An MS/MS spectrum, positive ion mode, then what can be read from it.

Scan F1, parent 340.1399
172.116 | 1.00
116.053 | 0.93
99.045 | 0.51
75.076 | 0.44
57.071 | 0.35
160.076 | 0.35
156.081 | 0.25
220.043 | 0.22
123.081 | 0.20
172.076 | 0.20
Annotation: Ranked ion formulas (unconfirmed): C17H26NO2S2+ 0.59. Top candidate: [M+H]+ of C17H25NO2S2. Assuming C17H26NO2S2+: assigned ions: 220.043 C11H10NO2S+, 172.116 C9H18NS+, 172.076 C11H10NO+, 160.076 C10H10NO+, 156.081 C11H10N+, 123.081 C8H11O+, 116.053 C5H10NS+, 99.045 C5H7O2+, 57.071 C4H9+. RT 15.5 min.

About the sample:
Source given for the study: environmental samples
Study design: MetFish uses in situ chemical derivatization and extraction to profile exo-metabolites in hypersaline samples. Fluids from a hydraulically fractured well were sampled at several time points and derivatized for carbonyl, carboxylic acid or hydroxyl groups.
Method: amino acid targeted analysis
Material: fracking fluid
Dataset: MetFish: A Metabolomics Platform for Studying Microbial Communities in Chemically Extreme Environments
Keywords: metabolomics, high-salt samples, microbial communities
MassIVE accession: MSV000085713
